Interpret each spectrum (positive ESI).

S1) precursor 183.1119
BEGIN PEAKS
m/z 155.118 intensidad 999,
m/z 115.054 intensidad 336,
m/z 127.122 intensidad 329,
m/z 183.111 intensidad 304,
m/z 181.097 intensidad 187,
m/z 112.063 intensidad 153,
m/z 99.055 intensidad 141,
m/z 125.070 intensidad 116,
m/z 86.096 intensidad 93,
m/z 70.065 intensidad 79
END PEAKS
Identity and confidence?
Likely formula C9H14N2O2 ([M+H]+, ion C9H15N2O2+). (p = 0.78). Observed at 2.8 min.
Chance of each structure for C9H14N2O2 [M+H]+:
  0.25 Cyclo(dehydroala-Leu), C=C1NC(=O)C(CC(C)C)NC1=O
  0.04 Brevibactin B, CC=C1NC(=O)C(C(C)C)NC1=O
  0.71 not listed
Fragment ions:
  183.111 = C9H15N2O2+ (precursor)
  155.118 = C8H15N2O+ loss of CO
  127.122 = C7H15N2+ loss of C2O2
  125.070 = C6H9N2O+ loss of C3H6O
  99.055 = C4H7N2O+ loss of C5H8O
  86.096 = C5H12N+ loss of C4H3NO2
  70.065 = C4H8N+

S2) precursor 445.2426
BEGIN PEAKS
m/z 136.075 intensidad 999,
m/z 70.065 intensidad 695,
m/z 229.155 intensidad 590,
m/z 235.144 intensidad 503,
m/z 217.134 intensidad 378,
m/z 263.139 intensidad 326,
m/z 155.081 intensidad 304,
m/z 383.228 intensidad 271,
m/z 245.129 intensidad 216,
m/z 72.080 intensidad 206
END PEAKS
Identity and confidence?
Low-mass fragments fit 136.075 C8H10NO+, 72.080 C4H10N+, 70.065 C4H8N+. Often a marker: 136.075 (tyrosine immonium), 70.065 (proline immonium); isomers are possible. Formula candidates: C23H33N4O5+, score 0.21. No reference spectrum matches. Observed at 6.1 min.

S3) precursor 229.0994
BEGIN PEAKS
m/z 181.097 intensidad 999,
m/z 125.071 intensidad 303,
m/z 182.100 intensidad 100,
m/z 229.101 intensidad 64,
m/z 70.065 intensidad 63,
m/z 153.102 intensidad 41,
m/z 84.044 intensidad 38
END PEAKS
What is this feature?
[M+H]+ of C10H16N2O2S; a weak lead is cyclo(methionylpropyl), CSCCC1NC(=O)C2CCCN2C1=O or something close to it. (p = 0.60). Observed at 2.5 min.
Chance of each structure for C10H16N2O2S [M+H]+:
  0.60 cyclo(methionylpropyl), CSCCC1NC(=O)C2CCCN2C1=O
  0.40 not listed
Fragment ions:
  229.101 = C10H17N2O2S+ (precursor)
  181.097 = C9H13N2O2+ loss of CH4S
  153.102 = C8H13N2O+ loss of C2H4OS
  125.071 = C6H9N2O+
  70.065 = C4H8N+

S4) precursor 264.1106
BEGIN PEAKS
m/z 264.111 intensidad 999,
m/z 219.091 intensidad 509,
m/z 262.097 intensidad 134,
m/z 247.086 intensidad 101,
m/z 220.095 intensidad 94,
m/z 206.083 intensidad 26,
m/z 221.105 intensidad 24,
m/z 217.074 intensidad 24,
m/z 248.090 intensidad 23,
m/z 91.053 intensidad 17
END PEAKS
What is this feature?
Ion formula probably C16H14N3O+. (p = 0.80). Observed at 3.7 min.
Fragment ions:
  264.111 = C16H14N3O+ (precursor)
  247.086 = C16H11N2O+ loss of NH3
  219.091 = C15H11N2+ loss of CH3NO
  217.074 = C15H9N2+ loss of CH5NO

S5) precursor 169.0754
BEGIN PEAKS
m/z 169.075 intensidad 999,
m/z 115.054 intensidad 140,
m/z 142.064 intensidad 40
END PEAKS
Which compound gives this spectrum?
Tentatively Norharman, c1ccc2c(c1)[nH]c1cnccc12 (C11H8N2, [M+H]+). Likely class: Indoles and derivatives. (p = 0.54). Observed at 3.2 min.
Chance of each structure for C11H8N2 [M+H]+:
  0.54 Norharman, c1ccc2c(c1)[nH]c1cnccc12
  0.04 5-Carboline, c1ccc2c(c1)[nH]c1ccncc12
  0.42 not listed
Fragment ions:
  169.075 = C11H9N2+ (precursor)
  142.064 = C10H8N+ loss of HCN
  115.054 = C9H7+ loss of C2H2N2

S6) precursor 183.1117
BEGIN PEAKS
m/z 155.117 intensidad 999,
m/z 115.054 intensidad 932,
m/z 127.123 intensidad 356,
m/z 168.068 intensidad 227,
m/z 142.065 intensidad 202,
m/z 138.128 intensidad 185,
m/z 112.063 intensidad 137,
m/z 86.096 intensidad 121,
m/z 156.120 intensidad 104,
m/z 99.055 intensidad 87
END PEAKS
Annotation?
Likely formula C9H14N2O2 ([M+H]+, ion C9H15N2O2+). Observed at 3.1 min.

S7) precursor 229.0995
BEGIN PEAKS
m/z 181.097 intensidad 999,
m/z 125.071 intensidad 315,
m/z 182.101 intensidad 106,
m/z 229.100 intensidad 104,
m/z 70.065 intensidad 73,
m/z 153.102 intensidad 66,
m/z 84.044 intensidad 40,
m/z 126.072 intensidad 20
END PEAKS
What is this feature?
[M+H]+ of C10H16N2O2S; a weak lead is cyclo(methionylpropyl), CSCCC1NC(=O)C2CCCN2C1=O or something close to it. (p = 0.60). Observed at 2.3 min.
Chance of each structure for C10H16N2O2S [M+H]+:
  0.60 cyclo(methionylpropyl), CSCCC1NC(=O)C2CCCN2C1=O
  0.40 not listed
Fragment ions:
  229.100 = C10H17N2O2S+ (precursor)
  181.097 = C9H13N2O2+ loss of CH4S
  153.102 = C8H13N2O+ loss of C2H4OS
  125.071 = C6H9N2O+
  70.065 = C4H8N+

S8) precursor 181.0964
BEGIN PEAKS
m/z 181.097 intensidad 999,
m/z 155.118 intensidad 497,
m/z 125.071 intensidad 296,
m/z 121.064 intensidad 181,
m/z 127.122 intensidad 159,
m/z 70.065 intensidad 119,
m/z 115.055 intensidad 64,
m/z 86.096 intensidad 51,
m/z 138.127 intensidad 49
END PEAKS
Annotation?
Composition C9H13N2O2+; not identified further. Possibly formed in the source. Observed at 2.3 min.

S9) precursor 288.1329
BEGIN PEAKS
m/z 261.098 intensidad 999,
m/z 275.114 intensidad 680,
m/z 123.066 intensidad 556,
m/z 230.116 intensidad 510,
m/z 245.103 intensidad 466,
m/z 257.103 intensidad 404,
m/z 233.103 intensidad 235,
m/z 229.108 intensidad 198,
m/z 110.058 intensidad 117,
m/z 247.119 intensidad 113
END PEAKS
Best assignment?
No formula scored well. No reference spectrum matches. Observed at 2.7 min.

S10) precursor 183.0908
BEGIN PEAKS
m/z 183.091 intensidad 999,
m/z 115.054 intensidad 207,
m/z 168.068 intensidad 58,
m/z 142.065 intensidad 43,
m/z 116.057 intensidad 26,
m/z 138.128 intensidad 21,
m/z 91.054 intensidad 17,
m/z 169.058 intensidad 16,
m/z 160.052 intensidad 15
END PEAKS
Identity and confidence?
Likely Harman, Cc1nccc2c1[nH]c1ccccc12 (C12H10N2, [M+H]+). (p = 0.90). Observed at 3.4 min.
Chance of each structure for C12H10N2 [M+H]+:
  0.90 Harman, Cc1nccc2c1[nH]c1ccccc12
  0.10 not listed
Fragment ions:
  183.091 = C12H11N2+ (precursor)
  168.068 = C11H8N2+•
  142.065 = C10H8N+ loss of C2H3N
  115.054 = C9H7+ loss of C3H4N2
  91.054 = C7H7+ loss of C5H4N2

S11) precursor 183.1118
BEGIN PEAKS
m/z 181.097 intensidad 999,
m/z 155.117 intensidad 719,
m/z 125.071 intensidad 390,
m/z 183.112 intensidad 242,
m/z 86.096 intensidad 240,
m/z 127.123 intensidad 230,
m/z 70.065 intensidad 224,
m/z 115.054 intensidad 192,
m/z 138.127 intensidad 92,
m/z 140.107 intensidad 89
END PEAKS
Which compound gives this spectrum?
Likely formula C9H14N2O2 ([M+H]+, ion C9H15N2O2+). (p = 0.91). Observed at 2.4 min.
Fragment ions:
  183.112 = C9H15N2O2+ (precursor)
  155.117 = C8H15N2O+ loss of CO
  140.107 = C8H14NO+ loss of HNCO
  127.123 = C7H15N2+ loss of C2O2
  125.071 = C6H9N2O+ loss of C3H6O
  86.096 = C5H12N+ loss of C4H3NO2
  70.065 = C4H8N+

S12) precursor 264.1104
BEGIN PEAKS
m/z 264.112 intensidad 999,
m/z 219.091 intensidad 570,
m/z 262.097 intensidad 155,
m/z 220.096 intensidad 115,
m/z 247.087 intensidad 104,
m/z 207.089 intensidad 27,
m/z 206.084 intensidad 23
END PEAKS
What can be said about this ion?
Ion formula probably C16H14N3O+. This scan alone may not settle the call. (p = 0.78). Observed at 3.6 min.
Fragment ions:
  264.112 = C16H14N3O+ (precursor)
  247.087 = C16H11N2O+ loss of NH3
  219.091 = C15H11N2+ loss of CH3NO

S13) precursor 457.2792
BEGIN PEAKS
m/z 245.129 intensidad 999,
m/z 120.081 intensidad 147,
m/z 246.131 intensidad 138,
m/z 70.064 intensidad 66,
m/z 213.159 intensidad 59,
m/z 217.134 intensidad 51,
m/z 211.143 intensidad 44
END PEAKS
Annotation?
Low-mass fragments fit 120.081 C8H10N+, 70.064 C4H8N+. Formula candidates: C25H37N4O4+, score 0.22. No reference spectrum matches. Observed at 4.2 min.

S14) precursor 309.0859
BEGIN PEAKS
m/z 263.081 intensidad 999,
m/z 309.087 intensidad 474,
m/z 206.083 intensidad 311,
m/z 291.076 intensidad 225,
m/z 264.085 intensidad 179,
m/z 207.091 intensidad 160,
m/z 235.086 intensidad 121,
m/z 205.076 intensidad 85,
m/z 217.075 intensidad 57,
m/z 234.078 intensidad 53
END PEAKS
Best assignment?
Likely Flazin, O=C(O)c1cc2c([nH]c3ccccc32)c(-c2ccc(CO)o2)n1 (C17H12N2O4, [M+H]+). Likely class: Harmala alkaloids. (p = 0.81). Observed at 6.0 min.
Chance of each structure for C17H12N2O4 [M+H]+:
  0.81 Flazin, O=C(O)c1cc2c([nH]c3ccccc32)c(-c2ccc(CO)o2)n1
  0.19 not listed
Fragment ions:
  309.087 = C17H13N2O4+ (precursor)
  291.076 = C17H11N2O3+ loss of H2O
  263.081 = C16H11N2O2+ loss of CH2O2
  235.086 = C15H11N2O+ loss of C2H2O3
  217.075 = C15H9N2+ loss of C2H4O4
  207.091 = C14H11N2+
  206.083 = C14H10N2+•
  205.076 = C14H9N2+

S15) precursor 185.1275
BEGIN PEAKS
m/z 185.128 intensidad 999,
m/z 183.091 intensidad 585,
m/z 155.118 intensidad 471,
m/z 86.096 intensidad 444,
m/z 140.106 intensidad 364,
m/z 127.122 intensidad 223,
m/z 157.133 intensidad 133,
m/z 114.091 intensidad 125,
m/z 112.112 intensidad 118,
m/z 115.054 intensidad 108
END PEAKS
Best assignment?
Likely formula C9H16N2O2 ([M+H]+, ion C9H17N2O2+). (p = 0.93). Observed at 2.6 min.
Chance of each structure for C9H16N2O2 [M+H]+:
  0.26 3-methyl-6-(2-methylpropyl)piperazine-2,5-dione, CC(C)CC1NC(=O)C(C)NC1=O
  0.09 3-[(2S)-Butan-2-yl]-6-methylpiperazine-2,5-dione, CCC(C)C1NC(=O)C(C)NC1=O
  0.65 not listed
Fragment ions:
  185.128 = C9H17N2O2+ (precursor)
  157.133 = C8H17N2O+ loss of CO
  155.118 = C8H15N2O+ loss of CH2O
  140.106 = C8H14NO+ loss of CH3NO
  127.122 = C7H15N2+ loss of C2H2O2
  114.091 = C6H12NO+ loss of C3H5NO
  112.112 = C7H14N+ loss of C2H3NO2
  86.096 = C5H12N+ loss of C4H5NO2

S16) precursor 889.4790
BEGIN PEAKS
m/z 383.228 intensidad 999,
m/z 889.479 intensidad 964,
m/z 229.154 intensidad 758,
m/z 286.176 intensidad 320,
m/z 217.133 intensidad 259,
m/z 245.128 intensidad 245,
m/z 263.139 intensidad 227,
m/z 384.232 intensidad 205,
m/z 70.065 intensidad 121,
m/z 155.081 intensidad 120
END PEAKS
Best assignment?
[M+H]+ of C46H64N8O10; a weak lead is CCC(C)C(NC(=O)C1CCCN1C(=O)CNC(=O)C1CCCN1C(=O)C(Cc1ccccc1)NC(=O)C1CCCN1C(=O)C(Cc1ccc(O)cc1)NC(=O)C(N)C(C)C)C(=O)O or something close to it. Likely class: Carboxylic acids and derivatives. (p = 0.51). Observed at 6.1 min.
Chance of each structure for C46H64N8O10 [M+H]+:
  0.38 CCC(C)C(NC(=O)C1CCCN1C(=O)CNC(=O)C1CCCN1C(=O)C(Cc1ccccc1)NC(=O)C1CCCN1C(=O)C(Cc1ccc(O)cc1)NC(=O)C(N)C(C)C)C(=O)O
  0.62 not listed
Fragment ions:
  889.479 = C46H65N8O10+ (precursor)
  263.139 = C14H19N2O3+
  245.128 = C14H17N2O2+
  229.154 = C11H21N2O3+
  217.133 = C13H17N2O+
  155.081 = C7H11N2O2+
  70.065 = C4H8N+

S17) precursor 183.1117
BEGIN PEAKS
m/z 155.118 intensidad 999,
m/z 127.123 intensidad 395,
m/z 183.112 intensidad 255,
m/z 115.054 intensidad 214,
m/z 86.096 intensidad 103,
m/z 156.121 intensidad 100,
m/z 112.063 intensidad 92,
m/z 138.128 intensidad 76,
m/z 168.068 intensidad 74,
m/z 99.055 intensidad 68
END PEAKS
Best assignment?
Likely formula C9H14N2O2 ([M+H]+, ion C9H15N2O2+). (p = 0.79). Observed at 3.1 min.
Chance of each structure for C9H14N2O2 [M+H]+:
  0.25 Cyclo(dehydroala-Leu), C=C1NC(=O)C(CC(C)C)NC1=O
  0.04 Brevibactin B, CC=C1NC(=O)C(C(C)C)NC1=O
  0.71 not listed
Fragment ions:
  183.112 = C9H15N2O2+ (precursor)
  155.118 = C8H15N2O+ loss of CO
  127.123 = C7H15N2+ loss of C2O2
  99.055 = C4H7N2O+ loss of C5H8O
  86.096 = C5H12N+ loss of C4H3NO2

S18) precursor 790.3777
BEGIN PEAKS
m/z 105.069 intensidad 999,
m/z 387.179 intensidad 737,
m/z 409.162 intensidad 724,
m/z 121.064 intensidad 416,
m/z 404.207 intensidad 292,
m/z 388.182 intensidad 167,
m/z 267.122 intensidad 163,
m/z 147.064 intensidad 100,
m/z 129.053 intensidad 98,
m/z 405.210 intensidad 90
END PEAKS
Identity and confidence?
Ion formula probably C44H56NO12+. This ion alone may not settle the call. (p = 0.69). Observed at 8.6 min.
Fragment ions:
  409.162 = C24H25O6+
  404.207 = C22H30NO6+
  387.179 = C22H27O6+
  267.122 = C14H19O5+
  147.064 = C6H11O4+
  121.064 = C8H9O+
  105.069 = C8H9+

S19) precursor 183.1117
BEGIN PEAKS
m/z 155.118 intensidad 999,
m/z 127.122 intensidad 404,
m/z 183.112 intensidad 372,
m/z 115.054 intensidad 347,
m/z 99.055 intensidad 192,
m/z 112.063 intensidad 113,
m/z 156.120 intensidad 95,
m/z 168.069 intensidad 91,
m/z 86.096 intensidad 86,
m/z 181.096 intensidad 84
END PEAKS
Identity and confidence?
Likely formula C9H14N2O2 ([M+H]+, ion C9H15N2O2+). (p = 0.79). Observed at 2.9 min.
Chance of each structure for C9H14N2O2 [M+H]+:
  0.25 Cyclo(dehydroala-Leu), C=C1NC(=O)C(CC(C)C)NC1=O
  0.04 Brevibactin B, CC=C1NC(=O)C(C(C)C)NC1=O
  0.71 not listed
Fragment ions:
  183.112 = C9H15N2O2+ (precursor)
  155.118 = C8H15N2O+ loss of CO
  127.122 = C7H15N2+ loss of C2O2
  99.055 = C4H7N2O+ loss of C5H8O
  86.096 = C5H12N+ loss of C4H3NO2

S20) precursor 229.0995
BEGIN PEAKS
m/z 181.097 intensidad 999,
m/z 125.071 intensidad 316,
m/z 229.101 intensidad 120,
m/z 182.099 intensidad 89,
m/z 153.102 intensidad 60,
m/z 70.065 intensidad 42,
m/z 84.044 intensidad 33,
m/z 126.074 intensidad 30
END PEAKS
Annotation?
[M+H]+ of C10H16N2O2S; a weak lead is cyclo(methionylpropyl), CSCCC1NC(=O)C2CCCN2C1=O or something close to it. (p = 0.60). Observed at 2.3 min.
Chance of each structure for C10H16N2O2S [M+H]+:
  0.60 cyclo(methionylpropyl), CSCCC1NC(=O)C2CCCN2C1=O
  0.40 not listed
Fragment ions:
  229.101 = C10H17N2O2S+ (precursor)
  181.097 = C9H13N2O2+ loss of CH4S
  153.102 = C8H13N2O+ loss of C2H4OS
  125.071 = C6H9N2O+
  70.065 = C4H8N+

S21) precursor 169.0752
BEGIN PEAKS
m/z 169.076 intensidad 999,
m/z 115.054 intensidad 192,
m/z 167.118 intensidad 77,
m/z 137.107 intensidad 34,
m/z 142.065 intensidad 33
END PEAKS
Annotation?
Tentatively Norharman, c1ccc2c(c1)[nH]c1cnccc12 (C11H8N2, [M+H]+). Likely class: Indoles and derivatives. (p = 0.54). Observed at 3.0 min.
Chance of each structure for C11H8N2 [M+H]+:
  0.54 Norharman, c1ccc2c(c1)[nH]c1cnccc12
  0.04 5-Carboline, c1ccc2c(c1)[nH]c1ccncc12
  0.42 not listed
Fragment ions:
  169.076 = C11H9N2+ (precursor)
  142.065 = C10H8N+ loss of HCN
  115.054 = C9H7+ loss of C2H2N2

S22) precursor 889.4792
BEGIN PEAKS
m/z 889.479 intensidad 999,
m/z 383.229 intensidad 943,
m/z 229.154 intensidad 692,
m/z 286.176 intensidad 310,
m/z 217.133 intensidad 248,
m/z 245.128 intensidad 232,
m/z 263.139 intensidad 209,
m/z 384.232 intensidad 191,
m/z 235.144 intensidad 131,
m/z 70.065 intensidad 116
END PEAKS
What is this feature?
[M+H]+ of C46H64N8O10; a weak lead is CCC(C)C(NC(=O)C1CCCN1C(=O)CNC(=O)C1CCCN1C(=O)C(Cc1ccccc1)NC(=O)C1CCCN1C(=O)C(Cc1ccc(O)cc1)NC(=O)C(N)C(C)C)C(=O)O or something close to it. Likely class: Carboxylic acids and derivatives. (p = 0.51). Observed at 6.1 min.
Chance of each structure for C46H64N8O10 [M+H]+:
  0.38 CCC(C)C(NC(=O)C1CCCN1C(=O)CNC(=O)C1CCCN1C(=O)C(Cc1ccccc1)NC(=O)C1CCCN1C(=O)C(Cc1ccc(O)cc1)NC(=O)C(N)C(C)C)C(=O)O
  0.62 not listed
Fragment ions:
  889.479 = C46H65N8O10+ (precursor)
  263.139 = C14H19N2O3+
  245.128 = C14H17N2O2+
  235.144 = C13H19N2O2+
  229.154 = C11H21N2O3+
  217.133 = C13H17N2O+
  70.065 = C4H8N+

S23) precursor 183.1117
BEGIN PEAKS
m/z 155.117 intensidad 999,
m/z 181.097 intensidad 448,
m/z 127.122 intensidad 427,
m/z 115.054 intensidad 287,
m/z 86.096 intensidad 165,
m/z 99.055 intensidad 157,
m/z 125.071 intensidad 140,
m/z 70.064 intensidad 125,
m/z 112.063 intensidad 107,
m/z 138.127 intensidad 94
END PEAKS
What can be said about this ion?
Likely formula C9H14N2O2 ([M+H]+, ion C9H15N2O2+). (p = 0.77). Observed at 2.8 min.
Chance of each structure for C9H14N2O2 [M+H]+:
  0.25 Cyclo(dehydroala-Leu), C=C1NC(=O)C(CC(C)C)NC1=O
  0.04 Brevibactin B, CC=C1NC(=O)C(C(C)C)NC1=O
  0.71 not listed
Fragment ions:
  155.117 = C8H15N2O+ loss of CO
  127.122 = C7H15N2+ loss of C2O2
  125.071 = C6H9N2O+ loss of C3H6O
  99.055 = C4H7N2O+ loss of C5H8O
  86.096 = C5H12N+ loss of C4H3NO2
  70.064 = C4H8N+

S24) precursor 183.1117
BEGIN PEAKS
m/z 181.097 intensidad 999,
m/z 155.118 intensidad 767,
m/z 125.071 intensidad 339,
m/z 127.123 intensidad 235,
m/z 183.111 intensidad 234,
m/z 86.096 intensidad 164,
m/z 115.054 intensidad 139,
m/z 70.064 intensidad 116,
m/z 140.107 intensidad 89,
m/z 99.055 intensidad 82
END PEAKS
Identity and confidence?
Likely formula C9H14N2O2 ([M+H]+, ion C9H15N2O2+). (p = 0.91). Observed at 2.5 min.
Fragment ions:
  183.111 = C9H15N2O2+ (precursor)
  155.118 = C8H15N2O+ loss of CO
  140.107 = C8H14NO+ loss of HNCO
  127.123 = C7H15N2+ loss of C2O2
  125.071 = C6H9N2O+ loss of C3H6O
  99.055 = C4H7N2O+ loss of C5H8O
  86.096 = C5H12N+ loss of C4H3NO2
  70.064 = C4H8N+

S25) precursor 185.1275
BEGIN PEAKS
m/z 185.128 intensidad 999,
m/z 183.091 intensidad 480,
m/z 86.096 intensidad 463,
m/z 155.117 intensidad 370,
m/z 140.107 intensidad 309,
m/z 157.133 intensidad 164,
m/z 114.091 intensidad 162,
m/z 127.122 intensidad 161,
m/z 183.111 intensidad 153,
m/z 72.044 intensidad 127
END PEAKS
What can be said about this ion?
Likely formula C9H16N2O2 ([M+H]+, ion C9H17N2O2+). (p = 0.93). Observed at 2.7 min.
Chance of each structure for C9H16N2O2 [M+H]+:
  0.26 3-methyl-6-(2-methylpropyl)piperazine-2,5-dione, CC(C)CC1NC(=O)C(C)NC1=O
  0.09 3-[(2S)-Butan-2-yl]-6-methylpiperazine-2,5-dione, CCC(C)C1NC(=O)C(C)NC1=O
  0.65 not listed
Fragment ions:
  185.128 = C9H17N2O2+ (precursor)
  157.133 = C8H17N2O+ loss of CO
  155.117 = C8H15N2O+ loss of CH2O
  140.107 = C8H14NO+ loss of CH3NO
  127.122 = C7H15N2+ loss of C2H2O2
  114.091 = C6H12NO+ loss of C3H5NO
  86.096 = C5H12N+ loss of C4H5NO2
  72.044 = C3H6NO+

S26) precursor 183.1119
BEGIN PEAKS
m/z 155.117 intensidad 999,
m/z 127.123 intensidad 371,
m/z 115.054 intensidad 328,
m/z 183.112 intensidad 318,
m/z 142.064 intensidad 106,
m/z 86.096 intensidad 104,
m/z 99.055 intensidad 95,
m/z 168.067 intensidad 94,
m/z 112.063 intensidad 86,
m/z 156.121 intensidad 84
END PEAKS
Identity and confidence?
Likely formula C9H14N2O2 ([M+H]+, ion C9H15N2O2+). (p = 0.79). Observed at 2.9 min.
Chance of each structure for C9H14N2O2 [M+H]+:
  0.25 Cyclo(dehydroala-Leu), C=C1NC(=O)C(CC(C)C)NC1=O
  0.04 Brevibactin B, CC=C1NC(=O)C(C(C)C)NC1=O
  0.71 not listed
Fragment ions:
  183.112 = C9H15N2O2+ (precursor)
  155.117 = C8H15N2O+ loss of CO
  127.123 = C7H15N2+ loss of C2O2
  99.055 = C4H7N2O+ loss of C5H8O
  86.096 = C5H12N+ loss of C4H3NO2

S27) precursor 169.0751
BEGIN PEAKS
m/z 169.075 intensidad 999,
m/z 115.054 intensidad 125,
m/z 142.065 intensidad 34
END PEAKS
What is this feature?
Tentatively Norharman, c1ccc2c(c1)[nH]c1cnccc12 (C11H8N2, [M+H]+). Likely class: Indoles and derivatives. (p = 0.54). Observed at 3.2 min.
Chance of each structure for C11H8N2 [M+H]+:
  0.54 Norharman, c1ccc2c(c1)[nH]c1cnccc12
  0.04 5-Carboline, c1ccc2c(c1)[nH]c1ccncc12
  0.42 not listed
Fragment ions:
  169.075 = C11H9N2+ (precursor)
  142.065 = C10H8N+ loss of HCN
  115.054 = C9H7+ loss of C2H2N2

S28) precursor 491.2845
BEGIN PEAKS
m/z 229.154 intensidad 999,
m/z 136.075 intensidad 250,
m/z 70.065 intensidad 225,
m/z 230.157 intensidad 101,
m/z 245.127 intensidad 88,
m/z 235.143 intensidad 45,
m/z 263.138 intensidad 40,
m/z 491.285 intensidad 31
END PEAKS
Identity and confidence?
[M+H]+ of C25H38N4O6; a weak lead is tyrosyl-l-valyl-l-prolyl-l-leucine, CC(C)CC(NC(=O)C1CCCN1C(=O)C(NC(=O)C(N)Cc1ccc(O)cc1)C(C)C)C(=O)O or something close to it. (p = 0.52). Observed at 4.3 min.
Chance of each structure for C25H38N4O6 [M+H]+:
  0.27 tyrosyl-l-valyl-l-prolyl-l-leucine, CC(C)CC(NC(=O)C1CCCN1C(=O)C(NC(=O)C(N)Cc1ccc(O)cc1)C(C)C)C(=O)O
  0.04 CCC(C)C(NC(=O)C1CCCN1C(=O)C(NC(=O)C(N)Cc1ccc(O)cc1)C(C)C)C(=O)O (in silico)
  0.69 not listed
Fragment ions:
  491.285 = C25H39N4O6+ (precursor)
  245.127 = C14H17N2O2+
  235.143 = C13H19N2O2+
  229.154 = C11H21N2O3+
  136.075 = C8H10NO+
  70.065 = C4H8N+

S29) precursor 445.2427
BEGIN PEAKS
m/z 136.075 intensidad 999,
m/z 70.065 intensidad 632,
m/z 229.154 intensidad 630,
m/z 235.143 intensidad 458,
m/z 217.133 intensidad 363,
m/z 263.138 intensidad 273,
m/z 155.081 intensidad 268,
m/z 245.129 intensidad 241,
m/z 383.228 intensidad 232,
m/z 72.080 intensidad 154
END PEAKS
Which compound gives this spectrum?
Low-mass fragments fit 72.080 C4H10N+, 70.065 C4H8N+. Often a marker: 70.065 (proline immonium); isomers are possible. Formula candidates: C23H33N4O5+, score 0.26. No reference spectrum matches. Observed at 6.1 min.

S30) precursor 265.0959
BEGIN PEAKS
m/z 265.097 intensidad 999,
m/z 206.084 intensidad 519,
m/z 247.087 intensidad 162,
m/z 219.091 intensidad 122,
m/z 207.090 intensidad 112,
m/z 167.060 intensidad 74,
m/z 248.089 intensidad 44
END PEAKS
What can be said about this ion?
Likely Perlolyrine, OCc1ccc(-c2nccc3c2[nH]c2ccccc23)o1 (C16H12N2O2, [M+H]+). (p = 0.74). Observed at 4.7 min.
Chance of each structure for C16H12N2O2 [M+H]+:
  0.74 Perlolyrine, OCc1ccc(-c2nccc3c2[nH]c2ccccc23)o1
  0.26 not listed
Fragment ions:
  265.097 = C16H13N2O2+ (precursor)
  247.087 = C16H11N2O+ loss of H2O
  219.091 = C15H11N2+ loss of CH2O2
  206.084 = C14H10N2+•
  167.060 = C11H7N2+ loss of C5H6O2

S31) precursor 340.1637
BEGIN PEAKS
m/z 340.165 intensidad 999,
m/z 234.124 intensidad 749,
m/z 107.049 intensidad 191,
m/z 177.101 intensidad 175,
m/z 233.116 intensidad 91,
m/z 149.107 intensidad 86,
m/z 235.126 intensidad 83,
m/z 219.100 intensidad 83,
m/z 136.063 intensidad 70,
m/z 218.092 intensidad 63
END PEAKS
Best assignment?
Likely formula C19H21N3O3 ([M+H]+, ion C19H22N3O3+). This scan alone may not settle the call. (p = 0.74). Observed at 5.2 min.
Fragment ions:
  340.165 = C19H22N3O3+ (precursor)
  234.124 = C12H16N3O2+
  233.116 = C14H17O3+
  219.100 = C11H13N3O2+•
  218.092 = C11H12N3O2+
  177.101 = C10H13N2O+
  149.107 = C9H13N2+
  107.049 = C7H7O+

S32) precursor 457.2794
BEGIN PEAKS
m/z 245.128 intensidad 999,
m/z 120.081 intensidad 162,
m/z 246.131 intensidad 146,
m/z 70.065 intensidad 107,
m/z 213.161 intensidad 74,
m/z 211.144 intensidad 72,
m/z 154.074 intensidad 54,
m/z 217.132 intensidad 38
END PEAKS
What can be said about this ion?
Low-mass fragments fit 120.081 C8H10N+, 70.065 C4H8N+. Often a marker: 120.081 (phenylalanine immonium); isomers are possible. Formula candidates: C25H37N4O4+, score 0.21. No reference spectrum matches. Observed at 4.1 min.

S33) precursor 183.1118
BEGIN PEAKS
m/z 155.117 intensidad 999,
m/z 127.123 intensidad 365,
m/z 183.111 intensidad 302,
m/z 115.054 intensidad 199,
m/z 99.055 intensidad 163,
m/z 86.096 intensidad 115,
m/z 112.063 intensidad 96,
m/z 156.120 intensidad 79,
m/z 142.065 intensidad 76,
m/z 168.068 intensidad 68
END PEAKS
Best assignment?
Likely formula C9H14N2O2 ([M+H]+, ion C9H15N2O2+). (p = 0.79). Observed at 2.9 min.
Chance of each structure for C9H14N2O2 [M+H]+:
  0.25 Cyclo(dehydroala-Leu), C=C1NC(=O)C(CC(C)C)NC1=O
  0.04 Brevibactin B, CC=C1NC(=O)C(C(C)C)NC1=O
  0.71 not listed
Fragment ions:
  183.111 = C9H15N2O2+ (precursor)
  155.117 = C8H15N2O+ loss of CO
  127.123 = C7H15N2+ loss of C2O2
  99.055 = C4H7N2O+ loss of C5H8O
  86.096 = C5H12N+ loss of C4H3NO2

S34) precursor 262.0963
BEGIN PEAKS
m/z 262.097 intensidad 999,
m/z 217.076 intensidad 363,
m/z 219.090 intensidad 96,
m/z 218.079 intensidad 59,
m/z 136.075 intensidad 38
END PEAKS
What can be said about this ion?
Tentatively 10H-indolo[3,2-b]quinoline-11-carboxamide, NC(=O)c1c2ccccc2nc2c1[nH]c1ccccc12 (C16H11N3O, [M+H]+). (p = 0.64). Observed at 4.1 min.
Chance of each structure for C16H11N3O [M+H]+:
  0.64 10H-indolo[3,2-b]quinoline-11-carboxamide, NC(=O)c1c2ccccc2nc2c1[nH]c1ccccc12
  0.36 not listed
Fragment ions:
  262.097 = C16H12N3O+ (precursor)
  219.090 = C15H11N2+ loss of HNCO
  217.076 = C15H9N2+ loss of CH3NO

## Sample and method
Organism or sample type: Burkholderia
Acquired on: impact
Run details: medium: LB; extract: ethyl acetate; time: 48 h
Data set: Burkholderia trimethoprim LB
Repository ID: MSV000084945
